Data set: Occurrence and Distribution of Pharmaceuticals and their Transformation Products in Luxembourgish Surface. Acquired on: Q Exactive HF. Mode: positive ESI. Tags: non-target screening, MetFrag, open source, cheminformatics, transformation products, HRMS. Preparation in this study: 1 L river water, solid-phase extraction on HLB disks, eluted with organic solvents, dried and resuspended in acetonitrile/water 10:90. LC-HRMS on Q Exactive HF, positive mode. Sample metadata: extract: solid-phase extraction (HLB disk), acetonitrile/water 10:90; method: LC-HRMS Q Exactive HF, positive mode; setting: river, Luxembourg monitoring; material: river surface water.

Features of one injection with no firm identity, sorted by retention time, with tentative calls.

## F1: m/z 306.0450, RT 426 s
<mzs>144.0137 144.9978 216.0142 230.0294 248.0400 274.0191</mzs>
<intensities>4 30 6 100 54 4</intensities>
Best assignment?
Formula candidates: C10H12NO10+ (86% of fragment height). If right, neutral C10H11NO10, [M+H]+. If C10H12NO10+: main product ions: 274.0191 C9H8NO9+, 248.0400 C8H10NO8+, 230.0294 C8H8NO7+, 216.0142 C7H6NO7+, 144.9978 CH5O8+, 144.0137 CH6NO7+.

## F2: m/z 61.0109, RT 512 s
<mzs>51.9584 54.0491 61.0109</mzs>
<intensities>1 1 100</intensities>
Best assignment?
Tentative composition C2H5S+. Another ion of the same compound would help confirm this.

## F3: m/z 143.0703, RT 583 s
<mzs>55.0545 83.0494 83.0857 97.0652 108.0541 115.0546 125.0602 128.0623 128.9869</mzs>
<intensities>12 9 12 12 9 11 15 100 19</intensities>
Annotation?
Composition C7H11O3+; not identified further.

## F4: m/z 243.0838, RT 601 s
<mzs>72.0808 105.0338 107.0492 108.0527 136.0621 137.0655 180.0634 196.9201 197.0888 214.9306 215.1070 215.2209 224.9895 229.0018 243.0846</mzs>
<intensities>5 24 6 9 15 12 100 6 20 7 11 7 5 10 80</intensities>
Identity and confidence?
Tentative composition C9H16NaO6+. Another ion of the same compound would help confirm this.
Peak formulas, by exact mass: 105.0338 C7H5O+; 107.0492 C7H7O+; 243.0846 precursor

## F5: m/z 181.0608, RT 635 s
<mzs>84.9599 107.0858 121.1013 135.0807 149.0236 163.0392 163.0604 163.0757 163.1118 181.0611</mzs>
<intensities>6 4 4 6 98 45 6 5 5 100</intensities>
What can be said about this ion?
C8H9N2O3+; most likely C8H8N2O3 as [M+H]+. No structure assigned.

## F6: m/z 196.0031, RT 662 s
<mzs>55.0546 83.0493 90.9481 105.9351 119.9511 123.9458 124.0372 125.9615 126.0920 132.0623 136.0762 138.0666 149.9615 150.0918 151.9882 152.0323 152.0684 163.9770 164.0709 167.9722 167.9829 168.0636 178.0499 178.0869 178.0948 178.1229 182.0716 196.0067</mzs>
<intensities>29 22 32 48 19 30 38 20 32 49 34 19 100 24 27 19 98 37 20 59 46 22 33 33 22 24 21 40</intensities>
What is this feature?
Likely iron adduct ion: FeC4H12O5+.

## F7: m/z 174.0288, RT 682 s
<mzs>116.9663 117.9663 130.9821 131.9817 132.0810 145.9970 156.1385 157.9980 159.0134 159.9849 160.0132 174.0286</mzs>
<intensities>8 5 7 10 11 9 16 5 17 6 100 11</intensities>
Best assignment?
No annotation.

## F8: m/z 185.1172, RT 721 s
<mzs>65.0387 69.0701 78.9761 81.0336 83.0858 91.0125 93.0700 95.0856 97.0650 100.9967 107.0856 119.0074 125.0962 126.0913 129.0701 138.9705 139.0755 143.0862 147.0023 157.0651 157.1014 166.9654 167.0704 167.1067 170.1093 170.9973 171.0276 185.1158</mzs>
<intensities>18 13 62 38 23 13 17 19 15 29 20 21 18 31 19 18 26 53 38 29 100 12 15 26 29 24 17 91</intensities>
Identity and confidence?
Tentative composition C10H17O3+.

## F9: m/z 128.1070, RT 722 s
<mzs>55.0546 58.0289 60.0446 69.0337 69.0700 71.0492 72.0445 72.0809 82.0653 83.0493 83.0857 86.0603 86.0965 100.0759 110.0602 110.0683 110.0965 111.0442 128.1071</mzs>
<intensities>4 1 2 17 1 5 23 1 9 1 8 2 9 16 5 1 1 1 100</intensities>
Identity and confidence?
C7H14NO+; most likely C7H13NO as [M+H]+. No structure assigned.
Peak formulas, by exact mass: 55.0546 C4H7+ (loss of C3H7NO); 58.0289 C2H4NO+ (loss of C5H10); 60.0446 C2H6NO+ (loss of C5H8); 69.0337 C4H5O+ (loss of C3H9N); 69.0700 C5H9+ (loss of C2H5NO); 71.0492 C4H7O+ (loss of C3H7N); 72.0445 C3H6NO+ (loss of C4H8); 72.0809 C4H10N+ (loss of C3H4O); 82.0653 C5H8N+ (loss of C2H6O); 83.0493 C5H7O+ (loss of C2H7N); 83.0857 C6H11+ (loss of CH3NO); 86.0603 C4H8NO+ (loss of C3H6); 86.0965 C5H12N+ (loss of C2H2O); 100.0759 C5H10NO+ (loss of C2H4); 110.0965 C7H12N+ (loss of H2O); 128.1071 precursor

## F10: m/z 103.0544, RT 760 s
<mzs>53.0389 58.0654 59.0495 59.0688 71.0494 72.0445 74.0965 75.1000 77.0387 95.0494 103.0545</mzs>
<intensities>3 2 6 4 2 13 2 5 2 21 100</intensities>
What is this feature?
Composition C8H7+; not identified further. Another ion of the same compound would help confirm this.

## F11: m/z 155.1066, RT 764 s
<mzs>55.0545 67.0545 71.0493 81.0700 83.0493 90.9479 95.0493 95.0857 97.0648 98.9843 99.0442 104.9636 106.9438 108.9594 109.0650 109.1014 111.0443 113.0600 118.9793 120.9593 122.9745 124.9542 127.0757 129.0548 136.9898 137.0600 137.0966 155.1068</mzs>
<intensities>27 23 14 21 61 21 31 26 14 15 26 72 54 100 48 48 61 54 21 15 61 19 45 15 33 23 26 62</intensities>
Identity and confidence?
C9H15O2+; most likely C9H14O2 as [M+H]+. No structure assigned.
Peak formulas, by exact mass: 55.0545 C4H7+; 67.0545 C5H7+ (loss of C4H8O2); 71.0493 C4H7O+ (loss of C5H8O); 81.0700 C6H9+ (loss of C3H6O2); 83.0493 C5H7O+ (loss of C4H8O); 95.0493 C6H7O+ (loss of C3H8O); 95.0857 C7H11+ (loss of C2H4O2); 97.0648 C6H9O+ (loss of C3H6O); 99.0442 C5H7O2+ (loss of C4H8); 109.0650 C7H9O+ (loss of C2H6O); 109.1014 C8H13+ (loss of CH2O2); 111.0443 C6H7O2+ (loss of C3H8); 113.0600 C6H9O2+ (loss of C3H6); 127.0757 C7H11O2+ (loss of C2H4); 137.0966 C9H13O+ (loss of H2O); 155.1068 precursor

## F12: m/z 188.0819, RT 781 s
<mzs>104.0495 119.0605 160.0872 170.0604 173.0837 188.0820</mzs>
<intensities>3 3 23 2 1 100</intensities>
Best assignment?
[M+H]+ of C10H9N3O; best candidate, uncertain: Metamitron-desamino, Cc1nnc(-c2ccccc2)c(=O)[nH]1.
Peak formulas, by exact mass: 104.0495 C7H6N+ (loss of C3H4N2O); 119.0605 C7H7N2+ (loss of C3H3NO); 160.0872 C9H10N3+ (loss of CO); 188.0820 precursor
Structure candidates for C10H9N3O [M+H]+, most likely first: Metamitron-desamino, Cc1nnc(-c2ccccc2)c(=O)[nH]1: 0.69; not listed: 0.31

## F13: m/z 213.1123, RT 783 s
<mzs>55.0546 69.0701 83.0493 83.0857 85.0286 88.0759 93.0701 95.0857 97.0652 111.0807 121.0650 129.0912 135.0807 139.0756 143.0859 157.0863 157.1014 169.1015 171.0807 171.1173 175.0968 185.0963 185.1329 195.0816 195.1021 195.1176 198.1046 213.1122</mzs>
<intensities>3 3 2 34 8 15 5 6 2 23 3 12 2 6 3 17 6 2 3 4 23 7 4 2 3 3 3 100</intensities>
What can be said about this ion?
C11H17O4+; most likely C11H16O4 as [M+H]+. No structure assigned.
Peak formulas, by exact mass: 55.0546 C4H7+; 69.0701 C5H9+; 83.0493 C5H7O+; 83.0857 C6H11+; 85.0286 C4H5O2+; 93.0701 C7H9+; 95.0857 C7H11+; 97.0652 C6H9O+; 111.0807 C7H11O+; 121.0650 C8H9O+ (loss of C3H8O3); 129.0912 C7H13O2+ (loss of C4H4O2); 135.0807 C9H11O+ (loss of C2H6O3); 139.0756 C8H11O2+ (loss of C3H6O2); 157.0863 C8H13O3+ (loss of C3H4O); 175.0968 C8H15O4+ (loss of C3H2); 195.1021 C11H15O3+ (loss of H2O); 213.1122 precursor
Structure candidates, most likely first: 8-oxo-8-prop-2-ynoxyoctanoic acid, C#CCOC(=O)CCCCCCC(=O)O as [M+H]+: 0.29; 8-(oxiran-2-ylmethoxy)-8-oxooctanoic acid, O=C(O)CCCCCCC(=O)OCC1CO1 as [M+H-H2O]+: 0.07; not listed: 0.64

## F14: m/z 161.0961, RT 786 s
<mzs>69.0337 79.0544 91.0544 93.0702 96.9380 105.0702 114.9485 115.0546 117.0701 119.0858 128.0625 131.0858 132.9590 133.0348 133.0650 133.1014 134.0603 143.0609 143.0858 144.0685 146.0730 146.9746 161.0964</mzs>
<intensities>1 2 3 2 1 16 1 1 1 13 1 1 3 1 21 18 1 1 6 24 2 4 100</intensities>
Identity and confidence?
Composition C11H13O+; not identified further. May be an in-source fragment.
Peak formulas, by exact mass: 69.0337 C4H5O+ (loss of C7H8); 79.0544 C6H7+ (loss of C5H6O); 91.0544 C7H7+ (loss of C4H6O); 93.0702 C7H9+ (loss of C4H4O); 105.0702 C8H9+ (loss of C3H4O); 115.0546 C9H7+ (loss of C2H6O); 117.0701 C9H9+ (loss of C2H4O); 119.0858 C9H11+ (loss of C2H2O); 131.0858 C10H11+ (loss of CH2O); 133.0650 C9H9O+ (loss of C2H4); 133.1014 C10H13+ (loss of CO); 143.0858 C11H11+ (loss of H2O); 161.0964 precursor

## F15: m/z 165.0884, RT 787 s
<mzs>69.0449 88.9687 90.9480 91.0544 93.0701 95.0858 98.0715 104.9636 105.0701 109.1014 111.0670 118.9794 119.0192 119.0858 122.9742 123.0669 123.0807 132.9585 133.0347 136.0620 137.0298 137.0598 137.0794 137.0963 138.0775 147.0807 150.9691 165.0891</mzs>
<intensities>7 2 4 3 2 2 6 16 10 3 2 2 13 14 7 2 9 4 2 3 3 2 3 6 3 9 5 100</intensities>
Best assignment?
Tentative composition C6H9N6+. This spectrum alone may not be enough to confirm it.
